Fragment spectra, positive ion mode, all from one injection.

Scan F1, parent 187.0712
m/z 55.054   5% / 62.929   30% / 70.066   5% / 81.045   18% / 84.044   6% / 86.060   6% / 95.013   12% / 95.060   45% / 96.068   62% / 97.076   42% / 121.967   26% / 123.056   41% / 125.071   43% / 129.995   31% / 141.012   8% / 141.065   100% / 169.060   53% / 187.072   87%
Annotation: Low-mass fragments fit 125.071 C6H9N2O+, 97.076 C5H9N2+, 95.060 C5H7N2+, 95.013 C5H3O2+, 86.060 C4H8NO+, 84.044 C4H6NO+, 81.045 C4H5N2+. RT = 456 s

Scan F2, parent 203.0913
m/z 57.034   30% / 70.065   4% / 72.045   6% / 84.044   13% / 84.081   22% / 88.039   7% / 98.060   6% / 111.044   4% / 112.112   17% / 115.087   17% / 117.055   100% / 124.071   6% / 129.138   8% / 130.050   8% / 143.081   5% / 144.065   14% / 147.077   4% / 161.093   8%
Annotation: Low-mass fragments fit 144.065 C6H10NO3+, 130.050 C5H8NO3+, 117.055 C5H9O3+, 98.060 C5H8NO+, 84.081 C5H10N+, 84.044 C4H6NO+, 72.045 C3H6NO+, 57.034 C3H5O+. RT = 460 s

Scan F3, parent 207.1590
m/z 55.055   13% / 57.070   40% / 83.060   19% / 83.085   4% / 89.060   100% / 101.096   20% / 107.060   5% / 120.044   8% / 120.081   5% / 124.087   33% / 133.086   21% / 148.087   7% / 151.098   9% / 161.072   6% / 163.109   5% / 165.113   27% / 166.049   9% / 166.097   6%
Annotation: Low-mass fragments fit 151.098 C7H11N4+, 148.087 C8H10N3+, 133.086 C6H13O3+, 124.087 C6H10N3+, 101.096 C6H13O+, 89.060 C4H9O2+, 83.060 C4H7N2+, 57.070 C4H9+. RT = 452 s

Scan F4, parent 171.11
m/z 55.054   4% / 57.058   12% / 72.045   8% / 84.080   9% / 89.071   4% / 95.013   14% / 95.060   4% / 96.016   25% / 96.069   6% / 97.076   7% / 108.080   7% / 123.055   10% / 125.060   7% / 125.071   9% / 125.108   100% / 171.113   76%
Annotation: Low-mass fragments fit 125.071 C6H9N2O+, 97.076 C5H9N2+. RT = 456 s

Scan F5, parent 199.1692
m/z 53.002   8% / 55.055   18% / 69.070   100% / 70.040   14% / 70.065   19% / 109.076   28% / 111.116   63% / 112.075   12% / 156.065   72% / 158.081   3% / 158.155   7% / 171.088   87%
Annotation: Low-mass fragments fit 111.116 C8H15+, 69.070 C5H9+. RT = 457 s

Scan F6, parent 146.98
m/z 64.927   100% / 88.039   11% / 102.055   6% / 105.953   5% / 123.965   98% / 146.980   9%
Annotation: Likely inorganic or metal-containing ion. Estimated probability 0.80. RT = 455 s

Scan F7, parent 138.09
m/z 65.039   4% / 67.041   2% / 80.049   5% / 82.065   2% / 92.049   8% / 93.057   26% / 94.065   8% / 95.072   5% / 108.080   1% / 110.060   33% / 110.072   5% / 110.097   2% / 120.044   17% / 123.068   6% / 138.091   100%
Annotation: Low-mass fragments fit 110.060 C6H8NO+, 94.065 C6H8N+, 80.049 C5H6N+, 65.039 C5H5+. RT = 452 s

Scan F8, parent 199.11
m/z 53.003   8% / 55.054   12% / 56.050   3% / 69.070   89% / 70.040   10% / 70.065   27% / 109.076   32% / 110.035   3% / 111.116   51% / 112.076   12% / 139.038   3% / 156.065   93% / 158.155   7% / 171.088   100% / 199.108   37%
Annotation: Low-mass fragments fit 69.070 C5H9+, 55.054 C4H7+. RT = 460 s

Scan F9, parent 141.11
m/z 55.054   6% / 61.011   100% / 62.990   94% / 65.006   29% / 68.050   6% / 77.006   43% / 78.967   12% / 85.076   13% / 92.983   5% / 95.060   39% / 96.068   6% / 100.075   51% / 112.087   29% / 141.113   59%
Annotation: No annotation. RT = 460 s

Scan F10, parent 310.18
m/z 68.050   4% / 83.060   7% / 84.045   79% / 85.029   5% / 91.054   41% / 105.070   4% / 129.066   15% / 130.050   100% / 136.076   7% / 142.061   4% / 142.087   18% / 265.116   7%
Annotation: Low-mass fragments fit 142.087 C7H12NO2+, 136.076 C8H10NO+, 91.054 C7H7+, 84.045 C4H6NO+, 83.060 C4H7N2+. RT = 460 s

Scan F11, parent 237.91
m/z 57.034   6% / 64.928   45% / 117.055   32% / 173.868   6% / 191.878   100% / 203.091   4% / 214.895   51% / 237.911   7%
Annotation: Likely inorganic or metal-containing ion. Estimated probability 0.80. RT = 455 s

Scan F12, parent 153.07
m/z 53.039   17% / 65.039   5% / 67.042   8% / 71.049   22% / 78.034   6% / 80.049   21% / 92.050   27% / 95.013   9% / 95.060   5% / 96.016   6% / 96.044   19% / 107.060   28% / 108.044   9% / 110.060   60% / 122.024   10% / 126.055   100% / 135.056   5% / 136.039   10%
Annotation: Unassigned. RT = 455 s

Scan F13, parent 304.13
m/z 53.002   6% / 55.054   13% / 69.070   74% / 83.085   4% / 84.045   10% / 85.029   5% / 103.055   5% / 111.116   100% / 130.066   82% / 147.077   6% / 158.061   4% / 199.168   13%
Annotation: Low-mass fragments fit 111.116 C8H15+, 85.029 C4H5O2+, 84.045 C4H6NO+, 69.070 C5H9+, 55.054 C4H7+. RT = 460 s

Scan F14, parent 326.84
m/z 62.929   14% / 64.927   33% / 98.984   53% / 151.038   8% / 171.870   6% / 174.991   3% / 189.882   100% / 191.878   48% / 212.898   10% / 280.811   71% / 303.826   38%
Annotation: Likely inorganic or metal-containing ion. Estimated probability 0.80. RT = 454 s

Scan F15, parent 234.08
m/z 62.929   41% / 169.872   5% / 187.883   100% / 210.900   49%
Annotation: Likely inorganic or metal-containing ion. Estimated probability 0.80. RT = 459 s

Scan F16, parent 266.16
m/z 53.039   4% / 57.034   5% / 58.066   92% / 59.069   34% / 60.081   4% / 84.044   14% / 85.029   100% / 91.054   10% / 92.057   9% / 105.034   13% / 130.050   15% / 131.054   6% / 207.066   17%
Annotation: No annotation. RT = 454 s

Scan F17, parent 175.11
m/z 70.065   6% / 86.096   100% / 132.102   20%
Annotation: Not annotated. RT = 454 s

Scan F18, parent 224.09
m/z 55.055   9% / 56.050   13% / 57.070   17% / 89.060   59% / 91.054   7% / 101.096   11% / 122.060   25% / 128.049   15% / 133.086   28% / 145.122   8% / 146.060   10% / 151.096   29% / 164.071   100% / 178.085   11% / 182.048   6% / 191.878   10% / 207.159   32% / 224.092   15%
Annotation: Low-mass fragments fit 133.086 C6H13O3+, 122.060 C7H8NO+, 101.096 C6H13O+, 91.054 C7H7+, 89.060 C4H9O2+, 57.070 C4H9+, 56.050 C3H6N+, 55.055 C4H7+. RT = 452 s

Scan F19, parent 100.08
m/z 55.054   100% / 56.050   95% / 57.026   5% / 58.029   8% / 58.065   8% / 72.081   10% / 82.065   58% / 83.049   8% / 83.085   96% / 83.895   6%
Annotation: No annotation. RT = 461 s

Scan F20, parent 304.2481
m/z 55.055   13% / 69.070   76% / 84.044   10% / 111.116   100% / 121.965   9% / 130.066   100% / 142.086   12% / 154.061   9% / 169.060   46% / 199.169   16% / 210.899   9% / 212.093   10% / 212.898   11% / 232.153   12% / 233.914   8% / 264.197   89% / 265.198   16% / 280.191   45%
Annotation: Low-mass fragments fit 111.116 C8H15+, 84.044 C4H6NO+, 69.070 C5H9+. RT = 461 s

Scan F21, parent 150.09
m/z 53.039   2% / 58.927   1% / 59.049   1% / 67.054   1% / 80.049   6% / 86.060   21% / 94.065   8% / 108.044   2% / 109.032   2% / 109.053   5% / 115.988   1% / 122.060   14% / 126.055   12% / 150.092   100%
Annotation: Low-mass fragments fit 122.060 C7H8NO+, 108.044 C6H6NO+, 94.065 C6H8N+, 86.060 C4H8NO+, 80.049 C5H6N+, 67.054 C5H7+, 53.039 C4H5+. RT = 457 s

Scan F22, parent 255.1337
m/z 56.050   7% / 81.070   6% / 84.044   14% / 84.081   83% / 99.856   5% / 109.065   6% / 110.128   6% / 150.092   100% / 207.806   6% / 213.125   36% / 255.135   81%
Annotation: Low-mass fragments fit 109.065 C7H9O+, 84.081 C5H10N+, 84.044 C4H6NO+, 81.070 C6H9+, 56.050 C3H6N+. RT = 459 s

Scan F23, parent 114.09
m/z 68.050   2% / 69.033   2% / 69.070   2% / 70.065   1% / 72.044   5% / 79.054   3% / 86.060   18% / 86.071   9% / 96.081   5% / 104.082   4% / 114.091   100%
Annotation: Low-mass fragments fit 96.081 C6H10N+, 86.071 C3H8N3+, 86.060 C4H8NO+, 72.044 C3H6NO+, 70.065 C4H8N+, 69.070 C5H9+, 69.033 C4H5O+, 68.050 C4H6N+. RT = 457 s

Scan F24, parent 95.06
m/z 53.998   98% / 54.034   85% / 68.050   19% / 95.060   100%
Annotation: Low-mass fragments fit 68.050 C4H6N+. RT = 453 s

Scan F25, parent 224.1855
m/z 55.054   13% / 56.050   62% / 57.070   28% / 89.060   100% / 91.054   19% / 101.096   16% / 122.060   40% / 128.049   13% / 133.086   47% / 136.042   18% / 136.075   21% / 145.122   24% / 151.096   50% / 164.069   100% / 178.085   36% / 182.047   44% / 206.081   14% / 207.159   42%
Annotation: Unknown. RT = 461 s

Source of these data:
Species: Homo sapiens
Instrument: Q Exactive
This injection: clinical group: resistant hypertension patients; method: pHILIC, Q Exactive, positive mode MS/MS; smoking: ExSmoker; extract: chloroform/methanol/water (1:3:1); material: urine
Project: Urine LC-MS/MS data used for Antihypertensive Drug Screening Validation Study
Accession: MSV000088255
